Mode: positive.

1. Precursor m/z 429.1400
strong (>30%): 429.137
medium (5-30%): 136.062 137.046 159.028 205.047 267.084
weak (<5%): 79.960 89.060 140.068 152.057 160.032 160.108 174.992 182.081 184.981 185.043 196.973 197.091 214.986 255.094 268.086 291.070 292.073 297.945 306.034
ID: Best ion formula, uncertain: C19H25O11+. This scan alone may not settle the call. Elutes at 0.4 min.

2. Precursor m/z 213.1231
strong (>30%): 70.065 [C4H8N+] 213.123 [C10H17N2O3+ (precursor)]
medium (5-30%): 87.044 [C4H7O2+] 112.087 113.964 116.071 [C5H10NO2+ loss of C5H7NO] 126.055 [C6H8NO2+ loss of C4H9NO] 128.951 131.974 194.081 195.112 [C10H15N2O2+ loss of H2O]
weak (<5%): 71.069 72.937 90.948 110.060 [C6H8NO+] 114.066 125.071 146.961 150.064 152.070 153.055 154.086 156.102 168.065 182.093 194.117 196.096 196.133
ID: [M+H]+ of C10H16N2O3; a weak lead is Pro-Pro, O=C(O)C1CCCN1C(=O)C1CCCN1 or something close to it. Likely class: Carboxylic acids and derivatives. Confidence 0.62. Elutes at 0.4 min.
Ranked candidates for C10H16N2O3 [M+H]+: 0.62 Pro-Pro, O=C(O)C1CCCN1C(=O)C1CCCN1; 0.38 none of these

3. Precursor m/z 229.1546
strong (>30%): 229.155 [C11H21N2O3+ (precursor)]
medium (5-30%): 70.065 [C4H8N+] 97.065 [C6H9O+] 100.076 [C5H10NO+] 114.066 142.086 [C7H12NO2+ loss of C4H9NO] 210.124
weak (<5%): 58.066 [C3H8N+] 60.081 [C3H10N+] 83.022 86.060 [C4H8NO+] 94.065 [C6H8N+] 98.060 [C5H8NO+] 98.068 112.087 114.091 [C6H12NO+] 124.076 [C7H10NO+] 150.092 [C9H12NO+ loss of C2H9NO2] 152.107 [C9H14NO+ loss of C2H7NO2] 161.013 168.102 [C9H14NO2+ loss of C2H7NO] 169.011 170.081 [C8H12NO3+ loss of C3H9N] 170.118 [C9H16NO2+ loss of C2H5NO] 179.023 210.149 211.059 212.128 [C11H18NO3+ loss of NH3]
ID: C11H21N2O3+; most likely C11H20N2O3 as [M+H]+. No structure assigned. Confidence 0.80. Elutes at 0.4 min.
Ranked candidates for C11H20N2O3 [M+H]+: 0.10 CC(N)C1CCC(C(=O)N2CCOCC2)O1; 0.90 none of these

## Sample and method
Source: Homo sapiens
Acquired on: Q Exactive
Method: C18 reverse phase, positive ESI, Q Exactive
Material: oral cavity swab
Time: day 8
Extract: ethanol-water (9:1)
Tags: SEED, untargeted metabolomics, fecal
